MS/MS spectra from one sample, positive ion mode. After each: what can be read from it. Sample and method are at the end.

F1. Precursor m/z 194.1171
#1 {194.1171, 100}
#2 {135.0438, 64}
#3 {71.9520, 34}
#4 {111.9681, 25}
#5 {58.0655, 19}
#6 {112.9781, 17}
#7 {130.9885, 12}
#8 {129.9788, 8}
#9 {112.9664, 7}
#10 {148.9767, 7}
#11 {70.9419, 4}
Likely formula C11H16NO2 ([M]+, ion C11H16NO2+). Retention time: 5.3 min.

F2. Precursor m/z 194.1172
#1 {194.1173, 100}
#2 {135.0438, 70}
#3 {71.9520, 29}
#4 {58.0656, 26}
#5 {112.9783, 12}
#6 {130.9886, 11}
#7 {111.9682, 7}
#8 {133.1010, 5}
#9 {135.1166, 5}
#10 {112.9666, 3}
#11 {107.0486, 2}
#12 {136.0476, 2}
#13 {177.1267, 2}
Likely formula C11H16NO2 ([M]+, ion C11H16NO2+). (p = 0.81). Retention time: 4.5 min.
Structure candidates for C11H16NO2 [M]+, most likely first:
- 48% (4-carboxyphenyl)methyl-trimethylazanium, C[N+](C)(C)Cc1ccc(C(=O)O)cc1
- 3% (3-carboxyphenyl)methyl-trimethylazanium, C[N+](C)(C)Cc1cccc(C(=O)O)c1
- 49% none of these
Assigned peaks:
- m/z 58.0656 C3H8N+
- m/z 133.1010 C10H13+
- m/z 135.0438 C8H7O2+
- m/z 135.1166 C10H15+
- m/z 194.1173 C11H16NO2+ (precursor)

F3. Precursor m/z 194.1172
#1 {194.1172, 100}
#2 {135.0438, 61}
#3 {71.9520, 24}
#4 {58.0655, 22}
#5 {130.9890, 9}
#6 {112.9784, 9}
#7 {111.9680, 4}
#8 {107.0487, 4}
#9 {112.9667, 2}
Likely formula C11H16NO2 ([M]+, ion C11H16NO2+). (p = 0.81). Retention time: 4.3 min.
Structure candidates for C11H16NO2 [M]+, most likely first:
- 48% (4-carboxyphenyl)methyl-trimethylazanium, C[N+](C)(C)Cc1ccc(C(=O)O)cc1
- 3% (3-carboxyphenyl)methyl-trimethylazanium, C[N+](C)(C)Cc1cccc(C(=O)O)c1
- 49% none of these
Assigned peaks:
- m/z 58.0655 C3H8N+
- m/z 107.0487 C7H7O+
- m/z 135.0438 C8H7O2+
- m/z 194.1172 C11H16NO2+ (precursor)

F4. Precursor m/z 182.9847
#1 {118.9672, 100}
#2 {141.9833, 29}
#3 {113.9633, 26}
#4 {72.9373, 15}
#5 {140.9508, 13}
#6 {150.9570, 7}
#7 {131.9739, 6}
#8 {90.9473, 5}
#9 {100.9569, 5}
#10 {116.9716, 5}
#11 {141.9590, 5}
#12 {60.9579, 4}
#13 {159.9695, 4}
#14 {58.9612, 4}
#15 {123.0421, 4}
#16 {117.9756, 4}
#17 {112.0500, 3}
Reads as inorganic or metal-containing ion. (p = 0.80). Retention time: 5.3 min.

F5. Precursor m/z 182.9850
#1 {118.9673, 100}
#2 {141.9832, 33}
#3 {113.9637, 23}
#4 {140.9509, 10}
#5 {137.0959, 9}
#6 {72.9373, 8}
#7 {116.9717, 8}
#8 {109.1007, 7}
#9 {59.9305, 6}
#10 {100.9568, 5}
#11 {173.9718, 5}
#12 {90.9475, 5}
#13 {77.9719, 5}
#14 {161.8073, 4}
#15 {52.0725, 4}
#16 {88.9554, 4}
Reads as inorganic or metal-containing ion. (p = 0.80). Retention time: 4.8 min.

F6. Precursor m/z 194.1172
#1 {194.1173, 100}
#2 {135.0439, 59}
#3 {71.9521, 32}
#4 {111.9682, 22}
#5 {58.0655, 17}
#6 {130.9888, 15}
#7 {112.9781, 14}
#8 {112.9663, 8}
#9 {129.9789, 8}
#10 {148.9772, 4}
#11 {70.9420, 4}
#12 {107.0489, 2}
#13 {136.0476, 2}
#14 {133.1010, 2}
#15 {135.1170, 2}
Likely formula C11H16NO2 ([M]+, ion C11H16NO2+). Retention time: 5.0 min.

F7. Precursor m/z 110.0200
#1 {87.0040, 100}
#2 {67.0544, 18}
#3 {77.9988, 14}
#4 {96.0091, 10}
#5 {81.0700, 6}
Reads as magnesium adduct ion (MgC2H4N3O+). A better scan would help confirm this. (p = 0.90). Retention time: 5.2 min.

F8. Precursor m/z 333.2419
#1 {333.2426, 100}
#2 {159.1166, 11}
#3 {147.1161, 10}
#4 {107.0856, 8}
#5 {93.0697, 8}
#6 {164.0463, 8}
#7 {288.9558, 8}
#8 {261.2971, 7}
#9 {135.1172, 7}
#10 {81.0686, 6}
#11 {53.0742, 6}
Likely formula C21H32O3 ([M+H]+, ion C21H33O3+). Likely class: Steroids and steroid derivatives. (p = 0.70). Retention time: 4.2 min.
Structure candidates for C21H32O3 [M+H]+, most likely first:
- 31% 5beta-dihydrodeoxycorticosterone, CC12CCC(=O)CC1CCC1C2CCC2(C)C(C(=O)CO)CCC12
- 11% 17alpha-hydroxypregnenolone, CC(=O)C1(O)CCC2C3CC=C4CC(O)CCC4(C)C3CCC21C
- 9% CC(=O)OC1CCC2C3CCC4=CC(O)CCC4(C)C3CCC12C
- 6% Alfaxalone, CC(=O)C1CCC2C3CCC4CC(O)CCC4(C)C3C(=O)CC12C
- 6% 21-Hydroxypregnenolone, CC12CCC(O)CC1=CCC1C2CCC2(C)C(C(=O)CO)CCC12
- 37% none of these
Assigned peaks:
- m/z 93.0697 C7H9+
- m/z 107.0856 C8H11+
- m/z 135.1172 C10H15+
- m/z 147.1161 C11H15+
- m/z 159.1166 C12H15+
- m/z 164.0463 C9H8O3+•
- m/z 333.2426 C21H33O3+ (precursor)

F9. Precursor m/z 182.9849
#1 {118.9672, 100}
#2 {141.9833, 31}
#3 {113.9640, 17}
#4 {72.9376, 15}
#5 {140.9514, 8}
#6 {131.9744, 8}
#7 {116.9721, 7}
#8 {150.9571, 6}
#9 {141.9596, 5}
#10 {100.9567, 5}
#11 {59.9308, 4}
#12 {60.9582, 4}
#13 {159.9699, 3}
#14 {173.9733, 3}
Reads as inorganic or metal-containing ion. (p = 0.80). Retention time: 5.0 min.

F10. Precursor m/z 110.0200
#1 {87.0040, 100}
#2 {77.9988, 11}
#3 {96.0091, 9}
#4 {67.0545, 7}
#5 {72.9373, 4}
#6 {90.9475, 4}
Reads as magnesium adduct ion (MgC2H4N3O+). A better scan would help confirm this. (p = 0.90). Retention time: 5.6 min.

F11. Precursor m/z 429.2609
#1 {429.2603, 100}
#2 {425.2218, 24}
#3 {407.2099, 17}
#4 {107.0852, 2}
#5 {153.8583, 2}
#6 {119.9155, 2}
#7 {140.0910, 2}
Best ion formula, uncertain: C24H38NaO5+. A better scan would help confirm this. Retention time: 4.8 min.

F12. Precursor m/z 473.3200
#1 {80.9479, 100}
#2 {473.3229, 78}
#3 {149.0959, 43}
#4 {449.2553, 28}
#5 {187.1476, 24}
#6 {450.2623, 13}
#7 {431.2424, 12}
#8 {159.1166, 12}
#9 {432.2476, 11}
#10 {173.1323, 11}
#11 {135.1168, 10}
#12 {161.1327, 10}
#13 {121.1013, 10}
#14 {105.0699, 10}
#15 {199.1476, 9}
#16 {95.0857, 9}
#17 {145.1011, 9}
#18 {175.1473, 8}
Fragments with one fitting formula: 173.1323 C13H17+, 161.1327 C12H17+, 159.1166 C12H15+, 149.0959 C10H13O+, 145.1011 C11H13+, 135.1168 C10H15+, 121.1013 C9H13+, 105.0699 C8H9+, 95.0857 C7H11+. Retention time: 5.2 min.

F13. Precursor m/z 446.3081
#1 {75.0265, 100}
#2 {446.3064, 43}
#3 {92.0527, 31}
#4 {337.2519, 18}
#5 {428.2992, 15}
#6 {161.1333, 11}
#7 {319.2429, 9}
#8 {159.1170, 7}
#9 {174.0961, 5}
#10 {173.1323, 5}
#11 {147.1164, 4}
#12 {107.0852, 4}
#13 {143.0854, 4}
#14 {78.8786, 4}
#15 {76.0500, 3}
Best ion formula, uncertain: C27H44NO2S+. (p = 0.51). Retention time: 4.8 min.
Structure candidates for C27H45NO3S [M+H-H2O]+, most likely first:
- 14% CSCCNC(=O)CCC(C)C1CCC2C3C(=O)CC4CC(O)CCC4(C)C3CCC12C (in silico)
- 86% none of these
Assigned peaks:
- m/z 75.0265 C3H7S+
- m/z 92.0527 C3H10NS+
- m/z 107.0852 C8H11+
- m/z 147.1164 C11H15+
- m/z 159.1170 C12H15+
- m/z 161.1333 C12H17+
- m/z 173.1323 C13H17+
- m/z 319.2429 C24H31+
- m/z 337.2519 C24H33O+
- m/z 428.2992 C27H42NOS+
- m/z 446.3064 C27H44NO2S+ (precursor)

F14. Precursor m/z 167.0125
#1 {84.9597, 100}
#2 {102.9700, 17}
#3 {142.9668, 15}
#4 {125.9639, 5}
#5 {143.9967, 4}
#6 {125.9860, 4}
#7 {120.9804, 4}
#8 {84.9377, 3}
Reads as inorganic or metal-containing ion. (p = 0.80). Retention time: 5.5 min.

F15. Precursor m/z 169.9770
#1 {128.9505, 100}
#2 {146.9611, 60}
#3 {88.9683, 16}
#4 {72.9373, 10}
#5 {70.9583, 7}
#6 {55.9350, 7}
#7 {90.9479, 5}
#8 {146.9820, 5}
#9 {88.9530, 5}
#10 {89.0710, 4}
Reads as inorganic or metal-containing ion. (p = 0.80). Retention time: 5.6 min.

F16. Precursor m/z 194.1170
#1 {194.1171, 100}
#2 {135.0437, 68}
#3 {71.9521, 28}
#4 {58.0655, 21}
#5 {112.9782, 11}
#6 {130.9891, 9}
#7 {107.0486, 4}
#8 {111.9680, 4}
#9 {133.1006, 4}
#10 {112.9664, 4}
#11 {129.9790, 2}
Likely formula C11H16NO2 ([M]+, ion C11H16NO2+). (p = 0.81). Retention time: 4.1 min.
Structure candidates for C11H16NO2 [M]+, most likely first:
- 48% (4-carboxyphenyl)methyl-trimethylazanium, C[N+](C)(C)Cc1ccc(C(=O)O)cc1
- 3% (3-carboxyphenyl)methyl-trimethylazanium, C[N+](C)(C)Cc1cccc(C(=O)O)c1
- 49% none of these
Assigned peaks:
- m/z 58.0655 C3H8N+
- m/z 107.0486 C7H7O+
- m/z 133.1006 C10H13+
- m/z 135.0437 C8H7O2+
- m/z 194.1171 C11H16NO2+ (precursor)

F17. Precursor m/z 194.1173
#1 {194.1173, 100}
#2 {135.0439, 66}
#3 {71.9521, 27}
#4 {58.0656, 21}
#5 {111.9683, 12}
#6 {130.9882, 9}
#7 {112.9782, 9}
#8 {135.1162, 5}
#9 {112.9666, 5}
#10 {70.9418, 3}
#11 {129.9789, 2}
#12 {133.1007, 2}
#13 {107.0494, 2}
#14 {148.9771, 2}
Likely formula C11H16NO2 ([M]+, ion C11H16NO2+). (p = 0.81). Retention time: 4.7 min.
Structure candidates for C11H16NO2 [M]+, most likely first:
- 48% (4-carboxyphenyl)methyl-trimethylazanium, C[N+](C)(C)Cc1ccc(C(=O)O)cc1
- 3% (3-carboxyphenyl)methyl-trimethylazanium, C[N+](C)(C)Cc1cccc(C(=O)O)c1
- 49% none of these
Assigned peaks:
- m/z 58.0656 C3H8N+
- m/z 135.0439 C8H7O2+
- m/z 135.1162 C10H15+
- m/z 194.1173 C11H16NO2+ (precursor)

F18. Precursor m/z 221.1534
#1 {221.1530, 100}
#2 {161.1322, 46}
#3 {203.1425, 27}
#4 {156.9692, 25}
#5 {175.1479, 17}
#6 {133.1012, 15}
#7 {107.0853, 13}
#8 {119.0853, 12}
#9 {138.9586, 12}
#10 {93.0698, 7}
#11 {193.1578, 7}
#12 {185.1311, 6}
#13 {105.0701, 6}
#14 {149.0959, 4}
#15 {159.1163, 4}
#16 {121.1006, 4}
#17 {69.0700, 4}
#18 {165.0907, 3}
Likely formula C14H20O2 ([M+H]+, ion C14H21O2+). (p = 0.88). Retention time: 5.3 min.
Structure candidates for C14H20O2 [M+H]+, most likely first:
- 10% C=C1CCCC2(C)CC3OC(=O)CC3CC12
- 90% none of these
Assigned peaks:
- m/z 69.0700 C5H9+
- m/z 93.0698 C7H9+
- m/z 105.0701 C8H9+
- m/z 107.0853 C8H11+
- m/z 119.0853 C9H11+
- m/z 121.1006 C9H13+
- m/z 133.1012 C10H13+
- m/z 149.0959 C10H13O+
- m/z 159.1163 C12H15+
- m/z 161.1322 C12H17+
- m/z 165.0907 C10H13O2+
- m/z 175.1479 C13H19+
- m/z 193.1578 C13H21O+
- m/z 203.1425 C14H19O+
- m/z 221.1530 C14H21O2+ (precursor)

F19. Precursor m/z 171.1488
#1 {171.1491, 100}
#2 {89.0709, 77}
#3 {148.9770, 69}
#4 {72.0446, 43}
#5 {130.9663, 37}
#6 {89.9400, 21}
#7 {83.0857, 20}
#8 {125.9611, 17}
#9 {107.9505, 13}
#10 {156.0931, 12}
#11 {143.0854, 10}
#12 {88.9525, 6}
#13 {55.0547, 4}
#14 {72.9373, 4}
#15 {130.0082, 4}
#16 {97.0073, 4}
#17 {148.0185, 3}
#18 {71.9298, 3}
[M+H]+ of C9H18N2O; best candidate, uncertain: 3-Cyclohexyl-1,1-dimethylurea, CN(C)C(=O)NC1CCCCC1. Retention time: 4.5 min.

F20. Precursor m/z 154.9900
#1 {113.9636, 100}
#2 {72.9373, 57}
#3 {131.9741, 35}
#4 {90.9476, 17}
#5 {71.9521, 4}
Reads as inorganic or metal-containing ion. (p = 0.80). Retention time: 5.0 min.

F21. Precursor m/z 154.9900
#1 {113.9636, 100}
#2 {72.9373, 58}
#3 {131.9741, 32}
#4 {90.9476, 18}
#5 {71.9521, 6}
Reads as inorganic or metal-containing ion. (p = 0.80). Retention time: 4.7 min.

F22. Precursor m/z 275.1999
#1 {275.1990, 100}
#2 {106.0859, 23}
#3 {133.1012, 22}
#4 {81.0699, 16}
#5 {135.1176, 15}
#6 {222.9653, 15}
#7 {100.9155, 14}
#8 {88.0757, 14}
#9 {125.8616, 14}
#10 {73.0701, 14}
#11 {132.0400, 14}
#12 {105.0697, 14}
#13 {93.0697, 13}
Likely formula C18H26O2 ([M+H]+, ion C18H27O2+). Retention time: 5.4 min.

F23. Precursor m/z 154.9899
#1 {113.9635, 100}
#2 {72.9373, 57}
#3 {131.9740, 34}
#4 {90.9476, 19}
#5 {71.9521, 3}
Reads as inorganic or metal-containing ion. (p = 0.80). Retention time: 5.4 min.

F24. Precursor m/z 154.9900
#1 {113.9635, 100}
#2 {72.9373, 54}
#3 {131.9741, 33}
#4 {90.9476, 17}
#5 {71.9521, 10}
Reads as inorganic or metal-containing ion. (p = 0.80). Retention time: 4.0 min.

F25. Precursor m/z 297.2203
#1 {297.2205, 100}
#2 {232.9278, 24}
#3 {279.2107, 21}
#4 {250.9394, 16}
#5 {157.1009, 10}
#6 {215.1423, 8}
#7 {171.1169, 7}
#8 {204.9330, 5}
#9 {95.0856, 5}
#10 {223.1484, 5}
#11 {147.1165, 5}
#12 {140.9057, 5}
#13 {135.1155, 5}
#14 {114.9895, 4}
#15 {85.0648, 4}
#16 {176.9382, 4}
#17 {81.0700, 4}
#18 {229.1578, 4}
Ion formula C21H29O+; adduct and structure open. A better scan would help confirm this. (p = 0.94). Retention time: 4.2 min.
Assigned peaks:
- m/z 81.0700 C6H9+
- m/z 85.0648 C5H9O+
- m/z 95.0856 C7H11+
- m/z 147.1165 C11H15+
- m/z 157.1009 C12H13+
- m/z 171.1169 C13H15+
- m/z 215.1423 C15H19O+
- m/z 223.1484 C17H19+
- m/z 229.1578 C16H21O+
- m/z 279.2107 C21H27+
- m/z 297.2205 C21H29O+ (precursor)

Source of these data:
Species: Rattus
Acquired on: Q Exactive
Preparation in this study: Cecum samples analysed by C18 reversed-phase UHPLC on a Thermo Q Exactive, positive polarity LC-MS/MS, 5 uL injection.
Material: cecum
Method: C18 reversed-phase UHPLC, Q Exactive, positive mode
Data set: SEED - Rat Cecum
Keywords: SEED, CMI, rat, cecum
